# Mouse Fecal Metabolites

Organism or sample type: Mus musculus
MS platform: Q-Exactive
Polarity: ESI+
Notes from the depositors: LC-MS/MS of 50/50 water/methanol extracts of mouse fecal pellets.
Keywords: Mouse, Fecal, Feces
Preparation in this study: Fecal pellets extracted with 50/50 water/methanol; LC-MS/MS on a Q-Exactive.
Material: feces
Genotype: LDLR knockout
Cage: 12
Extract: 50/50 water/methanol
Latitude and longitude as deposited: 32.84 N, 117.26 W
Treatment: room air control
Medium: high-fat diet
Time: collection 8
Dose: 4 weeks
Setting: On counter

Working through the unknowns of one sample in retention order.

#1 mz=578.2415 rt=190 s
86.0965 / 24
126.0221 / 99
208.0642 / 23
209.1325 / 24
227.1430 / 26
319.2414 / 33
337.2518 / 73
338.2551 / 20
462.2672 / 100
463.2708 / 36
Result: Tentatively 3-Sulfocholyltaurine, CC(CCC(=O)NCCS(=O)(=O)O)C1CCC2C3C(O)CC4CC(OS(=O)(=O)O)CCC4(C)C3CC(O)C12C or a related isomer (C26H45NO10S2, [M+H-H2O]+). Likely class: Steroids and steroid derivatives. Confidence 0.52.
Annotated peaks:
- 462.2672: C22H40NO9+
- 337.2518: C24H33O+
- 319.2414: C24H31+
- 227.1430: C16H19O+
- 209.1325: C16H17+
- 208.0642: C7H14NO4S+
- 126.0221: C2H8NO3S+
- 86.0965: C5H12N+
Ranked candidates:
- 3-Sulfocholyltaurine, CC(CCC(=O)NCCS(=O)(=O)O)C1CCC2C3C(O)CC4CC(OS(=O)(=O)O)CCC4(C)C3CC(O)C12C as [M+H-H2O]+ (0.20)
- CC(CCC(=O)NCCS(=O)(=O)O)C1CCC2C3C(OS(=O)(=O)O)CC4CC(O)CCC4(C)C3CC(O)C12C as [M+H-H2O]+ (0.07)
- CC(CCC(=O)NCCS(=O)(=O)O)C1CCC2C3C(O)C=C4CC(OS(=O)(=O)O)CCC4(C)C3CCC12C as [M+H]+ (0.06)
- something else (0.67)

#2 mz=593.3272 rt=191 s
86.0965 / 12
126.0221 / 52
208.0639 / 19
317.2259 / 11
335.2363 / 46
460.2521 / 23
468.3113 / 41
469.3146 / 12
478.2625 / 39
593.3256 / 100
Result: Small ions: 86.0965 C5H12N+. Possible markers: 86.0965 (leucine or isoleucine immonium).

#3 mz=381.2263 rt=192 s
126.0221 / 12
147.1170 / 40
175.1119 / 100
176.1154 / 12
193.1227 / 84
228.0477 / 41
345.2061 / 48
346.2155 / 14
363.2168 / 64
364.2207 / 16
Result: C21H33O6+; most likely C21H32O6 as [M+H]+. No structure assigned. Confidence 0.74.
Annotated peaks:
- 363.2168: C21H31O5+ loss of H2O
- 346.2155: C21H30O4+•
- 345.2061: C21H29O4+ loss of 2 H2O
- 193.1227: C12H17O2+
- 175.1119: C12H15O+
- 147.1170: C11H15+

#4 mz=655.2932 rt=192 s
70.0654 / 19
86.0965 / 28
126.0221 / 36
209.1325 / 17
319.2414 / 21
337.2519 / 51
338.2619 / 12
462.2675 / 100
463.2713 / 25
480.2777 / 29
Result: C28H51N2O11S2+; most likely C28H47NO11S2 as [M+NH4]+. No structure assigned. Confidence 0.74.
Annotated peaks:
- 126.0221: C2H8NO3S+
- 86.0965: C5H12N+
- 70.0654: C4H8N+

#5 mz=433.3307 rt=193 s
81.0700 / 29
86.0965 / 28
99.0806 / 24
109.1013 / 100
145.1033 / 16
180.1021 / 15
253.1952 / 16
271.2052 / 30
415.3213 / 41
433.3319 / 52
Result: Mass differences fit H2O to 415.3213. Small ions: 109.1013 C8H13+, 86.0965 C5H12N+, 81.0700 C6H9+. Possible markers: 86.0965 (leucine or isoleucine immonium).

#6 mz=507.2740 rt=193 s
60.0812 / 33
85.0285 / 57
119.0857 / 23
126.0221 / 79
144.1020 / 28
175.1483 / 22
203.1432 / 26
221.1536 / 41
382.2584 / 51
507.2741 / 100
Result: C23H43N2O8S+; most likely C23H42N2O8S as [M+H]+. No structure assigned. Confidence 0.78.
Annotated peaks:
- 507.2741: C23H43N2O8S+ precursor
- 382.2584: C21H36NO5+
- 221.1536: C14H21O2+
- 203.1432: C14H19O+
- 175.1483: C13H19+
- 144.1020: C7H14NO2+
- 126.0221: C2H8NO3S+
- 119.0857: C9H11+
- 85.0285: C4H5O2+
- 60.0812: C3H10N+
Ranked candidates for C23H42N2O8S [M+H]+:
- C[N+](C)(C)CC(CC(=O)[O-])OC(=O)CCCCCCCC=CCCCC(=O)NCCS(=O)(=O)O (in silico) (0.11)
- something else (0.89)

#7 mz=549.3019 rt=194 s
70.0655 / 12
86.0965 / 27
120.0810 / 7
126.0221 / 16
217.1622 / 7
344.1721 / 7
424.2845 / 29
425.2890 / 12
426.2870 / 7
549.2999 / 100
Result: Small ions: 120.0810 C8H10N+, 86.0965 C5H12N+, 70.0655 C4H8N+. Possible markers: 120.0810 (phenylalanine immonium), 86.0965 (leucine or isoleucine immonium), 70.0655 (proline immonium).

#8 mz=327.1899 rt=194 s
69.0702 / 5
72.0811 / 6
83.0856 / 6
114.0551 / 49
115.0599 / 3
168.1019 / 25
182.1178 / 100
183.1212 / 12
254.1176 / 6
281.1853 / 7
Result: Ion formula probably C16H27N2O5+. Confidence 0.68.
Annotated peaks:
- 281.1853: C15H25N2O3+ loss of CH2O2
- 182.1178: C10H16NO2+
- 168.1019: C9H14NO2+
- 114.0551: C5H8NO2+
- 83.0856: C6H11+
- 72.0811: C4H10N+
- 69.0702: C5H9+

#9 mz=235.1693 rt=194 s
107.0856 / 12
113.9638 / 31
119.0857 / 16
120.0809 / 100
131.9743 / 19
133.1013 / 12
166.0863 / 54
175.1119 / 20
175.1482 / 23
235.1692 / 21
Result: Mass differences fit C2H4O2 to 175.1482. Small ions: 133.1013 C10H13+, 119.0857 C9H11+, 107.0856 C8H11+.

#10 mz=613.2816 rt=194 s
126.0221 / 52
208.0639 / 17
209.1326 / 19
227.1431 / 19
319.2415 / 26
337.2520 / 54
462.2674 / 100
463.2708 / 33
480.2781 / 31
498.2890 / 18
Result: Tentatively 3-Sulfocholyltaurine, CC(CCC(=O)NCCS(=O)(=O)O)C1CCC2C3C(O)CC4CC(OS(=O)(=O)O)CCC4(C)C3CC(O)C12C or a related isomer (C26H45NO10S2, [M+NH4]+). Likely class: Steroids and steroid derivatives. Confidence 0.52.
Annotated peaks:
- 498.2890: C23H48NO6S2+
- 480.2781: C22H42NO10+
- 462.2674: C22H40NO9+
- 227.1431: C16H19O+
- 208.0639: C7H14NO4S+
- 126.0221: C2H8NO3S+
Ranked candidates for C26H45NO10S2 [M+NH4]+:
- 3-Sulfocholyltaurine, CC(CCC(=O)NCCS(=O)(=O)O)C1CCC2C3C(O)CC4CC(OS(=O)(=O)O)CCC4(C)C3CC(O)C12C (0.28)
- CC(CCC(=O)NCCS(=O)(=O)O)C1CCC2C3C(OS(=O)(=O)O)CC4CC(O)CCC4(C)C3CC(O)C12C (0.14)
- CC(CCC(=O)NCCS(=O)(=O)O)C1CCC2C3C(O)CC4CC(O)CCC4(C)C3CC(OS(=O)(=O)O)C12C (in silico) (0.03)
- something else (0.55)

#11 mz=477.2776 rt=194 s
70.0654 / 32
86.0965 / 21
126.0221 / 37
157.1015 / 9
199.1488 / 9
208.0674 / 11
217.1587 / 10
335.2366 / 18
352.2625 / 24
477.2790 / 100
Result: Ranked ion formulas (unconfirmed): C26H41N2O4S+ 0.27. Small ions: 157.1015 C12H13+, 86.0965 C5H12N+, 70.0654 C4H8N+. Possible markers: 86.0965 (leucine or isoleucine immonium), 70.0654 (proline immonium).

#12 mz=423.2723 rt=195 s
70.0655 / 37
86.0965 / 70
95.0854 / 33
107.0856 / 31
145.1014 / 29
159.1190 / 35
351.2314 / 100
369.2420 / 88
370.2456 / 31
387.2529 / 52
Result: Mass differences fit 2 H2O to 387.2529, 3 H2O to 369.2420. Small ions: 145.1014 C11H13+, 107.0856 C8H11+, 95.0854 C7H11+, 86.0965 C5H12N+, 70.0655 C4H8N+. Possible markers: 86.0965 (leucine or isoleucine immonium), 70.0655 (proline immonium).

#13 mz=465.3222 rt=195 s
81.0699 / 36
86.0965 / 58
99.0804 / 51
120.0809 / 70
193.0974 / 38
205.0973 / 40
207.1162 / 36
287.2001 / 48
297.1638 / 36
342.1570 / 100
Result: Small ions: 120.0809 C8H10N+, 86.0965 C5H12N+, 81.0699 C6H9+. Possible markers: 120.0809 (phenylalanine immonium), 86.0965 (leucine or isoleucine immonium).

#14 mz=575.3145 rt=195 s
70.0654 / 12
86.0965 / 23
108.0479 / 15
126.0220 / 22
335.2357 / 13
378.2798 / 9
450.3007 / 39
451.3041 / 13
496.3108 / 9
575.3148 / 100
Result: Ranked ion formulas (unconfirmed): C31H47N2O6S+ 0.10. Small ions: 86.0965 C5H12N+, 70.0654 C4H8N+. Possible markers: 86.0965 (leucine or isoleucine immonium), 70.0654 (proline immonium).

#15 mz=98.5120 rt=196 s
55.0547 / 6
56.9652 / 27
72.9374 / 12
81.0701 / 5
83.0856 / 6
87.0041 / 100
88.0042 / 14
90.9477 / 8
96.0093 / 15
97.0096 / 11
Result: Unassigned.

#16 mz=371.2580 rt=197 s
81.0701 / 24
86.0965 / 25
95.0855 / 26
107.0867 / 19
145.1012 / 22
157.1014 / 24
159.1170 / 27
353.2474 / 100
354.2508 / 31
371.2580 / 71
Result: Mass differences fit H2O to 353.2474. Small ions: 159.1170 C12H15+, 157.1014 C12H13+, 145.1012 C11H13+, 95.0855 C7H11+, 86.0965 C5H12N+, 81.0701 C6H9+. Possible markers: 86.0965 (leucine or isoleucine immonium).

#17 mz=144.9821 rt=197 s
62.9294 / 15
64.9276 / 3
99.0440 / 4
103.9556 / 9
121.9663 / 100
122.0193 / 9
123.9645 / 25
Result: Likely inorganic or metal-containing ion. Confidence 0.80.

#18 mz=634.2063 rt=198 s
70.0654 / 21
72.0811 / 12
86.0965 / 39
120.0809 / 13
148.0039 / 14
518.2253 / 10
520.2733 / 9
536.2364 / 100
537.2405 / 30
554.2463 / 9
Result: Small ions: 120.0809 C8H10N+, 86.0965 C5H12N+, 72.0811 C4H10N+, 70.0654 C4H8N+. Possible markers: 86.0965 (leucine or isoleucine immonium), 70.0654 (proline immonium).

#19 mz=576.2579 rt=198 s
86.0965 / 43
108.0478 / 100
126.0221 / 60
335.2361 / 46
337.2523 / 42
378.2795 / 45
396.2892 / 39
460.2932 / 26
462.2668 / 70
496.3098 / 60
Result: Small ions: 86.0965 C5H12N+. Possible markers: 86.0965 (leucine or isoleucine immonium).

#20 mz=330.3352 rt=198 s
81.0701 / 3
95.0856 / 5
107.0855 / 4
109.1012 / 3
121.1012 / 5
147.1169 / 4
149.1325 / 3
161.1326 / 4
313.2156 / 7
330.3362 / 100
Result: Small ions: 121.1012 C9H13+, 109.1012 C8H13+, 107.0855 C8H11+, 95.0856 C7H11+, 81.0701 C6H9+.

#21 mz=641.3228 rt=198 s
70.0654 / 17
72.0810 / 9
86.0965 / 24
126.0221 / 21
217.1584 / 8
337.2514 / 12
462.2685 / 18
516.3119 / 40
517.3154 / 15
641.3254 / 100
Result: Small ions: 86.0965 C5H12N+, 72.0810 C4H10N+, 70.0654 C4H8N+. Possible markers: 86.0965 (leucine or isoleucine immonium), 70.0654 (proline immonium).

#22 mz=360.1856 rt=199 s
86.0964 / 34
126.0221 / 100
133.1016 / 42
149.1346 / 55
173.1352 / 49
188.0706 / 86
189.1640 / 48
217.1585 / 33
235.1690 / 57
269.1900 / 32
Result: Ion formula probably C17H30NO5S+. Confidence 0.74.
Annotated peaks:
- 235.1690: C15H23O2+
- 217.1585: C15H21O+
- 189.1640: C14H21+
- 188.0706: C11H10NO2+
- 173.1352: C10H21S+
- 133.1016: C10H13+
- 126.0221: C2H8NO3S+
- 86.0964: C5H12N+

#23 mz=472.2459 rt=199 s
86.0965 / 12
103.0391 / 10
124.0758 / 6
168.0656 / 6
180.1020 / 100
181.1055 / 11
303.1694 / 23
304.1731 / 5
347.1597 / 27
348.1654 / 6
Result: Ion formula probably C25H34N3O6+. The call may need more than this one scan. Confidence 0.65.
Annotated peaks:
- 347.1597: C18H23N2O5+
- 303.1694: C17H23N2O3+
- 180.1020: C10H14NO2+
- 168.0656: C8H10NO3+
- 124.0758: C7H10NO+
- 103.0391: C4H7O3+
- 86.0965: C5H12N+
Ranked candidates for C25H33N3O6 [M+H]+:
- O=C(C=Cc1ccc(O)c(O)c1)NCCCCNCCCNC(=O)CCc1ccc(O)c(O)c1 (0.10)
- NCCCCN(CCCNC(=O)CCc1ccc(O)c(O)c1)C(=O)C=Cc1ccc(O)c(O)c1 (in silico) (0.03)
- something else (0.87)

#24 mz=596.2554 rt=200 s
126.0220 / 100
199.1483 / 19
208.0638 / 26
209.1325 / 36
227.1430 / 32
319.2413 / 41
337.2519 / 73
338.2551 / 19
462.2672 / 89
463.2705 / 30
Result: Tentatively 3-Sulfocholyltaurine, CC(CCC(=O)NCCS(=O)(=O)O)C1CCC2C3C(O)CC4CC(OS(=O)(=O)O)CCC4(C)C3CC(O)C12C or a related isomer (C26H45NO10S2, [M+H]+). Likely class: Steroids and steroid derivatives. Confidence 0.52.
Annotated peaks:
- 462.2672: C22H40NO9+
- 337.2519: C24H33O+
- 319.2413: C24H31+
- 227.1430: C16H19O+
- 209.1325: C16H17+
- 208.0638: C7H14NO4S+
- 199.1483: C15H19+
- 126.0220: C2H8NO3S+
Ranked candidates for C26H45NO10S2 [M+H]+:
- 3-Sulfocholyltaurine, CC(CCC(=O)NCCS(=O)(=O)O)C1CCC2C3C(O)CC4CC(OS(=O)(=O)O)CCC4(C)C3CC(O)C12C (0.40)
- CC(CCC(=O)NCCS(=O)(=O)O)C1CCC2C3C(OS(=O)(=O)O)CC4CC(O)CCC4(C)C3CC(O)C12C (0.13)
- CC(CCC(=O)NCCS(=O)(=O)O)C1CCC2C3C(OS(=O)(=O)O)C(O)C4CC(O)CCC4(C)C3CCC12C (0.06)
- something else (0.41)

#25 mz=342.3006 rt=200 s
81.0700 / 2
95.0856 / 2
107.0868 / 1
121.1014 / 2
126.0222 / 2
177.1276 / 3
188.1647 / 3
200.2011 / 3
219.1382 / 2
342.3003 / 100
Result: Ion formula probably C20H40NO3+. Confidence 0.73.
Annotated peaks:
- 342.3003: C20H40NO3+ precursor
- 200.2011: C12H26NO+
- 188.1647: C10H22NO2+
- 177.1276: C12H17O+
- 121.1014: C9H13+
- 95.0856: C7H11+
- 81.0700: C6H9+

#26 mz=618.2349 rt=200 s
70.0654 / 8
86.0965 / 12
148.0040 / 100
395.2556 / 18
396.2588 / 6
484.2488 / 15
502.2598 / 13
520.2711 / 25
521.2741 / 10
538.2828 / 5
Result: Tentatively 3-Sulfocholyltaurine, CC(CCC(=O)NCCS(=O)(=O)O)C1CCC2C3C(O)CC4CC(OS(=O)(=O)O)CCC4(C)C3CC(O)C12C or a related isomer (C26H45NO10S2, [M+Na]+). Likely class: Steroids and steroid derivatives. Confidence 0.52.
Annotated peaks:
- 538.2828: C26H45NNaO7S+ loss of SO3
- 520.2711: C26H43NNaO6S+ loss of H2O4S
- 148.0040: C2H7NNaO3S+
- 86.0965: C5H12N+
- 70.0654: C4H8N+
Ranked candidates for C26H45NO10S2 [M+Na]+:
- 3-Sulfocholyltaurine, CC(CCC(=O)NCCS(=O)(=O)O)C1CCC2C3C(O)CC4CC(OS(=O)(=O)O)CCC4(C)C3CC(O)C12C (0.14)
- CC(CCC(=O)NCCS(=O)(=O)O)C1CCC2C3C(OS(=O)(=O)O)CC4CC(O)CCC4(C)C3CC(O)C12C (0.09)
- CC(CCC(=O)NCCS(=O)(=O)O)C1CCC2C3C(OS(=O)(=O)O)C(O)C4CC(O)CCC4(C)C3CCC12C (0.07)
- something else (0.70)

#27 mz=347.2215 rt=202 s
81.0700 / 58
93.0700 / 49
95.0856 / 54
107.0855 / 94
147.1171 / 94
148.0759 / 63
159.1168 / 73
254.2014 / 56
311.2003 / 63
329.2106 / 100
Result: Mass differences fit H2O to 329.2106, 2 H2O to 311.2003. Small ions: 159.1168 C12H15+, 147.1171 C11H15+, 107.0855 C8H11+, 95.0856 C7H11+, 93.0700 C7H9+, 81.0700 C6H9+.

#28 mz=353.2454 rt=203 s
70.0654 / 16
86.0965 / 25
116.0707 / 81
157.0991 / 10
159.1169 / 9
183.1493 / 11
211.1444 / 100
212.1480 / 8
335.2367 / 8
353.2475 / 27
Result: Ranked ion formulas (unconfirmed): C19H33N2O4+ 0.12. Small ions: 159.1169 C12H15+, 116.0707 C5H10NO2+, 86.0965 C5H12N+, 70.0654 C4H8N+. Possible markers: 86.0965 (leucine or isoleucine immonium), 70.0654 (proline immonium).

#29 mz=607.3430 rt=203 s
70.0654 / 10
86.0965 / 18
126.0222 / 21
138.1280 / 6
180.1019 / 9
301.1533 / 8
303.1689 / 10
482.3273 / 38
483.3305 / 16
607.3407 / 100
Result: Ranked ion formulas (unconfirmed): C32H51N2O7S+ 0.08. Small ions: 138.1280 C9H16N+, 86.0965 C5H12N+, 70.0654 C4H8N+. Possible markers: 86.0965 (leucine or isoleucine immonium), 70.0654 (proline immonium).

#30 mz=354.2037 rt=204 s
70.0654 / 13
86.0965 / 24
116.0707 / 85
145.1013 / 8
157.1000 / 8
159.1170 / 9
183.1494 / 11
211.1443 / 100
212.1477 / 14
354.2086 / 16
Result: C17H28N3O5+; most likely C17H27N3O5 as [M+H]+. No structure assigned. Confidence 0.72.
Annotated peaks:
- 211.1443: C11H19N2O2+
- 183.1494: C10H19N2O+
- 159.1170: C12H15+
- 145.1013: C11H13+
- 116.0707: C5H10NO2+
- 86.0965: C5H12N+
- 70.0654: C4H8N+

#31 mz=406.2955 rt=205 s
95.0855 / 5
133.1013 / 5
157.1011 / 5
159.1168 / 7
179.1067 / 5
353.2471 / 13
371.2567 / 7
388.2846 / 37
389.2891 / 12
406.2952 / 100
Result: C24H40NO4+; most likely C24H39NO4 as [M+H]+. No structure assigned. Likely class: Steroids and steroid derivatives. A better scan would help confirm this. Confidence 0.74.
Annotated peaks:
- 406.2952: C24H40NO4+ precursor
- 388.2846: C24H38NO3+ loss of H2O
- 371.2567: C24H35O3+ loss of H2O + NH3
- 353.2471: C24H33O2+ loss of 2 H2O + NH3
- 179.1067: C11H15O2+
- 159.1168: C12H15+
- 157.1011: C12H13+
- 133.1013: C10H13+
- 95.0855: C7H11+

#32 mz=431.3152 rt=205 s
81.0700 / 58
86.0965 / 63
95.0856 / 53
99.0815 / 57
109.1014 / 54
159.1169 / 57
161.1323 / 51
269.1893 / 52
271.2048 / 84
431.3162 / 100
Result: Small ions: 161.1323 C12H17+, 159.1169 C12H15+, 109.1014 C8H13+, 99.0815 C6H11O+, 95.0856 C7H11+, 86.0965 C5H12N+, 81.0700 C6H9+. Possible markers: 86.0965 (leucine or isoleucine immonium).

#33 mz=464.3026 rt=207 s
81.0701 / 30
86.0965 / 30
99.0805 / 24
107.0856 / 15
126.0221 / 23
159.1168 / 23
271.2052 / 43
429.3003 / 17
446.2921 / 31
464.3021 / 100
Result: C26H42NO6+; most likely C26H41NO6 as [M+H]+. No structure assigned. A better scan would help confirm this. Confidence 0.74.
Annotated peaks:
- 464.3021: C26H42NO6+ precursor
- 446.2921: C26H40NO5+ loss of H2O
- 271.2052: C19H27O+
- 159.1168: C12H15+
- 107.0856: C8H11+
- 99.0805: C6H11O+
- 86.0965: C5H12N+
- 81.0701: C6H9+

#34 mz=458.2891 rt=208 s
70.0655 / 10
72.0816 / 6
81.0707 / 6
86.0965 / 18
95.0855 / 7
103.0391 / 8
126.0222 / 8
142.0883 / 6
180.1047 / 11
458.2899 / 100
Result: Ion formula probably C27H40NO5+. A better scan would help confirm this.
